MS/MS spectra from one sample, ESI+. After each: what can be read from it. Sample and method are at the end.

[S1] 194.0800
162.0530 14 C9H8NO2+ loss of CH4O
152.0670 8
150.0898 3
138.0623 5
135.0911 4
134.0583 8 C8H8NO+ loss of C2H4O2
121.0444 4
120.0429 45 C7H6NO+ loss of C3H6O2
119.0590 4
118.0642 24 C8H8N+ loss of C2H4O3
110.0577 5
108.0789 13 C7H10N+ loss of C3H2O3
106.0637 5 C7H8N+ loss of C3H4O3
105.0678 4
105.0433 9
95.0478 4
94.0612 4
93.0558 100 C6H7N+•
92.0480 15 C6H6N+
91.0530 19 C7H7+
65.0375 3
Annotation?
[M+H]+ of C10H11NO3; best candidate, uncertain: methyl 4-acetamidobenzoate, COC(=O)c1ccc(NC(C)=O)cc1. (p = 0.66). Eluted at 3.5 min.
Possible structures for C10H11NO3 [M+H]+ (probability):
  methyl 4-acetamidobenzoate, COC(=O)c1ccc(NC(C)=O)cc1 (0.66)
  none of these (0.34)

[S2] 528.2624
431.2971 11
430.2946 39
412.2833 12 C23H42NO3S+
356.2653 18
355.2629 74 C21H39O2S+
353.2296 6 C20H33O5+
338.2552 12
337.2518 39
319.2406 13
310.2600 26
309.2571 100 C20H37S+
255.1720 5 C18H23O+
245.1521 9 C16H21O2+
215.1776 17 C16H23+
213.1622 8 C16H21+
201.1623 10 C15H21+
199.1460 8 C15H19+
161.1315 6 C12H17+
149.1313 7 C11H17+
147.1152 10 C11H15+
145.0989 9 C11H13+
107.0838 5 C8H11+
What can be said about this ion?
C26H42NO8S+; most likely C26H41NO8S as [M+H]+. No structure assigned. Class: Steroids and steroid derivatives. (p = 0.80). Eluted at 4.4 min.
Possible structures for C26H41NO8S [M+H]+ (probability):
  CC(CCC(=O)NCC(=O)O)C1CCC2C3CCC4CC(OS(=O)(=O)O)CCC4(C)C3CC(=O)C12C (in silico) (0.12)
  none of these (0.88)

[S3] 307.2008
247.1792 15 C15H23N2O+ loss of C2H4O2
183.1189 9
182.1163 100 C10H16NO2+
180.1009 4 C10H14NO2+
165.0891 3
164.1055 16 C10H14NO+
136.1105 4 C9H14N+
126.0895 7 C7H12NO+
123.0982 9
122.0947 91 C8H12N+
83.0847 6 C6H11+
Which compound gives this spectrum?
Tentative composition C17H27N2O3+. (p = 0.51). Eluted at 4.3 min.

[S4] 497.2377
304.1969 8
303.1946 34 C19H27O3+
286.1876 10
285.1842 51 C19H25O2+
267.1729 5 C19H23O+
258.1922 21
257.1890 100 C18H25O+
245.1526 13 C16H21O2+
240.1817 6
239.1786 32 C18H23+
229.1934 5 C17H25+
229.1579 4
228.1461 6
227.1427 25
211.1452 3
200.1506 5
199.1473 25 C15H19+
197.1322 5
159.1155 10 C12H15+
143.0842 5 C11H11+
141.0160 5 C6H5O4+
117.0687 10 C9H9+
Identity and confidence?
C25H37O10+; most likely C25H36O10 as [M+H]+. No structure assigned. (p = 0.88). Eluted at 3.8 min.

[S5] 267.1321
197.1274 11 C10H17N2O2+ loss of C3H2O2
192.0733 4
191.0699 27 C11H11O3+ loss of C2H8N2O
163.0736 13 C10H11O2+
162.0900 20 C10H12NO+
161.1062 20 C10H13N2+
148.0497 6
135.0981 9
134.0949 100 C9H12N+
132.0528 5
131.0477 22 C9H7O+
103.0535 6 C8H7+
84.0797 4 C5H10N+
What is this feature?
Tentative composition C13H19N2O4+. The call may need more than this one scan. (p = 0.67). Eluted at 3.2 min.
Possible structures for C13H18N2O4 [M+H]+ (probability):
  COC(=O)c1cc(NC(CC(C)C)C(=O)O)ccn1 (0.12)
  COC(=O)c1ccc(NC(CC(C)C)C(=O)O)cn1 (in silico) (0.11)
  none of these (0.77)

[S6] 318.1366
164.0162 7
163.0273 6
162.0200 100 C5H8NO3S+
147.1147 6 C11H15+
130.0487 28 C5H8NO3+
122.0255 37 C3H8NO2S+
120.9948 11 C3H5O3S+
120.0097 8 C3H6NO2S+
118.0306 9 C4H8NOS+
116.0149 31 C4H6NOS+
109.1034 6
95.0843 11 C7H11+
93.0676 7
84.0441 12 C4H6NO+
76.0216 6 C2H6NS+
What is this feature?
Tentative composition C14H24NO5S+. Class: Carboxylic acids and derivatives. (p = 0.69). Eluted at 4.3 min.

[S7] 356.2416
356.2426 77 C19H34NO5+ (precursor)
297.1704 9
276.0797 6
213.0687 8
187.0670 6
165.0899 8 C10H13O2+
154.1306 5
153.1262 30 C10H17O+
144.1001 21 C7H14NO2+
136.1173 17
135.1153 100 C10H15+
135.0774 5
109.0995 10 C8H13+
107.0837 38 C8H11+
97.0648 23 C6H9O+
95.0831 8
93.0688 25 C7H9+
85.0248 6
79.0528 16 C6H7+
71.0469 6
67.0548 6 C5H7+
What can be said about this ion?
C19H34NO5+; most likely C19H33NO5 as [M+H]+. No structure assigned. (p = 0.70). Eluted at 4.3 min.

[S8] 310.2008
310.2007 6 C17H28NO4+ (precursor)
245.1024 12
230.0793 5
218.0209 9
173.0562 8
169.0848 4 C9H13O3+
157.0768 5
156.0755 100
156.0097 31
155.0669 7
154.0591 9
151.0753 3
144.1002 12 C7H14NO2+
141.0520 6
127.0482 3
121.0988 5
108.0430 37 C6H6NO+
105.0430 5
93.0689 22 C7H9+
92.0480 18 C6H6N+
91.0530 4
85.0274 32 C4H5O2+
Annotation?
The ion is C17H28NO4+. Class: Fatty Acyls. A better scan would help confirm this. (p = 0.98). Eluted at 3.8 min.

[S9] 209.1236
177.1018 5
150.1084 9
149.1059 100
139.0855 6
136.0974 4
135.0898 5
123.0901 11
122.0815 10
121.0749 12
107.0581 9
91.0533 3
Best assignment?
No annotation. Eluted at 3.6 min.

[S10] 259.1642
147.0763 12
131.0518 7
130.1214 10 C7H16NO+
130.0484 100 C5H8NO3+
129.0641 15 C5H9N2O2+
119.0827 4
117.0701 4
103.0532 4
102.0562 4
101.0698 4
96.0881 4
95.0841 26 C7H11+
93.0675 4
84.0433 47 C4H6NO+
83.0582 12
Best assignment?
Tentatively 4-methylhexanoylglutamine, CCC(C)CCC(=O)NC(CCC(N)=O)C(=O)O or a related isomer (C12H22N2O4, [M+H]+). (p = 0.52). Eluted at 3.2 min.
Possible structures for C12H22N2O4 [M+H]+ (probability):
  Gln-C7:0, CCCCCCC(=O)NC(CCC(N)=O)C(=O)O (0.30)
  4-methylhexanoylglutamine, CCC(C)CCC(=O)NC(CCC(N)=O)C(=O)O (0.14)
  CC(C)CCCC(=O)NC(CCC(N)=O)C(=O)O (in silico) (0.04)
  none of these (0.52)

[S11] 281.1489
253.1541 7 C13H21N2O3+ loss of CO
239.1389 5
211.1431 17 C11H19N2O2+ loss of C3H2O2
197.1266 23 C10H17N2O2+ loss of C4H4O2
176.1053 25 C11H14NO+
175.1221 10 C11H15N2+
166.1218 4
158.0957 3
149.1152 4
148.1107 57 C10H14N+
135.0980 10
134.0951 100 C9H12N+
130.0843 7 C6H12NO2+
120.0786 3
84.0799 7 C5H10N+
What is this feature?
C14H21N2O4+; most likely C14H20N2O4 as [M+H]+. No structure assigned. (p = 0.83). Eluted at 3.6 min.
Possible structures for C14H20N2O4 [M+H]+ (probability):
  CC(=O)NC(CCCCn1c(C)ccc1C=O)C(=O)O (in silico) (0.17)
  none of these (0.83)

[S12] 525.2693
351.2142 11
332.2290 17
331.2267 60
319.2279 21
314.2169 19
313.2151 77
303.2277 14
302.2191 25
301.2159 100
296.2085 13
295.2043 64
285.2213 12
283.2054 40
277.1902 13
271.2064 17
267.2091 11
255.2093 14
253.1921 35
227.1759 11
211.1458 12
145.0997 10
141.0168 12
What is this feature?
Tentative composition C27H41O10+. A better scan would help confirm this. Eluted at 4.0 min.

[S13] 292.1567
203.0578 9
202.0563 14
201.0533 100
187.1146 15 C10H19OS+
173.0590 23
172.0475 6
171.0424 33
153.1258 22 C10H17O+
143.0484 34 C10H7O+
136.1180 7
135.1163 24 C10H15+
133.0997 8 C10H13+
130.0484 14 C5H8NO3+
122.0254 82 C3H8NO2S+
118.0294 9
115.0526 37 C9H7+
104.9993 19 C3H5O2S+
85.0270 8 C4H5O2+
81.0684 6 C6H9+
77.0046 14 C2H5OS+
76.0214 16 C2H6NS+
69.0700 19 C5H9+
Annotation?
Tentative composition C13H26NO4S+. (p = 0.54). Eluted at 4.1 min.

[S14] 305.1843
245.1623 15 C15H21N2O+ loss of C2H4O2
193.1214 9 C12H17O2+
181.1052 11
180.1005 100 C10H14NO2+
175.1114 9 C12H15O+
167.1023 12
166.0860 18
165.1269 5 C11H17O+
162.0894 7 C10H12NO+
162.0196 5
157.0982 5
149.0944 9 C10H13O+
148.1195 4
147.1153 20 C11H15+
138.0892 21 C8H12NO+
124.0738 15 C7H10NO+
122.0932 5
121.0971 11 C4H13N2O2+
120.0786 8 C8H10N+
119.0837 6 C9H11+
108.0793 11 C7H10N+
95.0841 9 C7H11+
Best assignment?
The ion is C17H25N2O3+. A better scan would help confirm this. (p = 0.95). Eluted at 3.7 min.

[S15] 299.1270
263.1031 6 C18H15O2+ loss of 2 H2O
245.0953 9 C18H13O+ loss of 3 H2O
161.0604 8
159.0804 7
155.0618 4
149.0591 5 C9H9O2+
147.0800 4 C10H11O+
145.0644 27 C10H9O+
144.0528 6
140.1420 16
134.0680 7
133.0636 65 C9H9O+
131.0861 4
123.0422 5 C7H7O2+
121.0633 5 C8H9O+
108.0506 9
107.0475 100 C7H7O+
105.0683 19 C8H9+
103.0538 5 C8H7+
93.0693 5 C7H9+
79.0535 4 C6H7+
77.0363 4
What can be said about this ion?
Likely Enterolactone, O=C1OCC(Cc2cccc(O)c2)C1Cc1cccc(O)c1 (C18H18O4, [M+H]+). Class: Furanoid lignans. (p = 0.87). Eluted at 3.7 min.
Possible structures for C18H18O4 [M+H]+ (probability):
  Enterolactone, O=C1OCC(Cc2cccc(O)c2)C1Cc1cccc(O)c1 (0.87)
  none of these (0.13)

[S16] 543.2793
365.2312 13 C21H33O5+
349.2279 9
348.2242 24
347.2205 100 C21H31O4+
332.2307 16
331.2258 71 C21H31O3+
330.2129 24
329.2097 92 C21H29O3+
313.2144 24 C21H29O2+
311.2009 26
299.1999 19 C20H27O2+
295.2036 10 C21H27O+
293.1886 11 C21H25O+
287.2003 9
283.2046 12 C20H27O+
272.2072 11
271.2052 49
269.1888 16 C19H25O+
253.1929 21 C19H25+
243.1732 13 C17H23O+
149.1308 13 C11H17+
141.0164 28 C6H5O4+
What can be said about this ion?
C27H43O11+; most likely C27H42O11 as [M+H]+. No structure assigned. (p = 0.75). Eluted at 3.9 min.
Possible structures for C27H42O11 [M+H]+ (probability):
  Cortolone-3-glucuronide, CC12CC(OC3OC(C(=O)O)C(O)C(O)C3O)CCC1CCC1C2C(=O)CC2(C)C1CCC2(O)C(O)CO (0.27)
  CC12CCC(O)CC1CCC1C2C(O)CC2(C)C1CCC2(O)C(=O)COC1OC(C(=O)O)C(O)C(O)C1O (0.10)
  CC12CCC(OC3OC(C(=O)O)C(O)C(O)C3O)CC1CCC1C2C(=O)CC2(C)C1CCC2(O)C(O)CO (0.09)
  CC12CCC(O)CC1CCC1C2C(=O)CC2(C)C1CCC2(OC(=O)C(O)C(O)C(O)C(O)CO)C(=O)CO (0.05)
  none of these (0.49)

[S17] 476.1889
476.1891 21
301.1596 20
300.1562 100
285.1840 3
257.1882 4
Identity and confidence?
Neutral losses: C6H8O6 to 300.1562. Tentative formulas, best first: C22H31NNaO9+ 0.17. Eluted at 3.8 min.

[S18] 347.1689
263.0799 21
245.0693 12
227.0630 7
211.1317 12 C12H19O3+
193.1202 9 C12H17O2+
159.0283 8 C6H7O5+
153.1257 23 C10H17O+
141.0177 45 C6H5O4+
137.1291 7
136.1173 15
135.1163 100 C10H15+
133.1007 8 C10H13+
131.0312 9
113.0211 11 C5H5O3+
108.0839 8
107.0847 68 C8H11+
95.0854 24 C7H11+
95.0100 8
93.0689 33 C7H9+
91.0529 8 C7H7+
85.0268 10 C4H5O2+
81.0698 8 C6H9+
What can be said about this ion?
C16H27O8+; most likely C16H26O8 as [M+H]+. No structure assigned. (p = 0.84). Eluted at 3.5 min.

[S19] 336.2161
336.2152 23 C19H30NO4+ (precursor)
278.1425 3
277.1419 17 C16H21O4+ loss of C3H9N
175.1107 16 C12H15O+
157.1012 3
157.0482 13 C7H9O4+
148.1193 5
147.1151 29 C11H15+
144.1001 15 C7H14NO2+
133.0997 8 C10H13+
133.0628 8 C9H9O+
121.1008 4
119.0833 13 C9H11+
107.0836 5 C8H11+
105.0684 20 C8H9+
91.0531 10 C7H7+
86.0313 3
85.0275 100 C4H5O2+
81.0697 6 C6H9+
79.0530 4 C6H7+
Which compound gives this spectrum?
A weak lead: CAR 12:4, C19H29NO4, [M+H]+. (p = 0.63). Eluted at 4.2 min.

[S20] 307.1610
307.1620 17 C14H24N2NaO4+ (precursor)
249.1111 4
180.1003 13 C10H14NO2+
165.0888 7 C10H13O2+
157.0483 8 C7H9O4+
147.0792 10 C10H11O+
144.1004 11 C7H14NO2+
131.0828 4
123.0456 3
121.0988 8
105.0691 8 C8H9+
91.0537 3
85.0272 100 C4H5O2+
81.0679 6
79.0528 6 C6H7+
What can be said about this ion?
Tentative composition C14H24N2NaO4+. Another ion of the same compound would help confirm this. (p = 0.63). Eluted at 3.9 min.

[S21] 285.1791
225.1114 6 C12H17O4+ loss of C2H8N2
159.1157 9 C12H15+
147.0791 7 C10H11O+
144.0642 100 C6H10NO3+
143.0794 21 C6H11N2O2+
142.0496 7 C6H8NO3+
125.0952 7 C8H13O+
117.0693 7 C9H9+
116.0688 6 C5H10NO2+
107.0758 5
101.0717 7
85.0268 19 C4H5O2+
84.0420 44
81.0697 5 C6H9+
Annotation?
C14H25N2O4+; most likely C14H24N2O4 as [M+H]+. No structure assigned. Class: Carboxylic acids and derivatives. (p = 0.77). Eluted at 3.9 min.
Possible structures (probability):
  CCCCCC=CC(=O)NC(CCC(N)=O)C(=O)OC as [M+H]+ (in silico) (0.15)
  CCCCCC(O)CC(=O)NC(CCC(N)=O)C(=O)OC as [M+H-H2O]+ (in silico) (0.05)
  none of these (0.80)

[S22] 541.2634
348.2251 20
347.2210 86 C21H31O4+
330.2133 22
329.2104 100 C21H29O3+
317.2112 7
312.2042 8
311.1988 33 C21H27O2+
311.1556 6
299.2001 16
293.1895 9
287.1991 7 C19H27O2+
283.2061 8
271.2055 16
269.1893 12 C19H25O+
265.1932 5 C20H25+
253.1934 10 C19H25+
251.1771 7 C19H23+
243.1718 11 C17H23O+
225.1634 6
175.1097 6 C12H15O+
149.1310 15 C11H17+
141.0163 10 C6H5O4+
Best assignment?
Tentatively CC12CCC(OC3OC(C(=O)O)C(O)C(O)C3O)CC1CCC1C2C(=O)CC2(C)C1CCC2(O)C(=O)CO or a related isomer (C27H40O11, [M+H]+). (p = 0.51). Eluted at 4.1 min.
Possible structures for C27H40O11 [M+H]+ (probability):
  CC12CCC(OC3OC(C(=O)O)C(O)C(O)C3O)CC1CCC1C2C(=O)CC2(C)C1CCC2(O)C(=O)CO (0.33)
  CC12CCC(O)CC1CCC1C2C(=O)CC2(C)C1CCC2(O)C(=O)COC1OC(C(=O)O)C(O)C(O)C1O (0.23)
  none of these (0.44)

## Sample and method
Organism or sample type: Homo sapiens
MS platform: maXis
Study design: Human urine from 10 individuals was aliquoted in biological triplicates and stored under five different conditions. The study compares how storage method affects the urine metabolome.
Material: urine
Treatment: shipping simulation
Dataset: Urine Storage Study 5.16.22
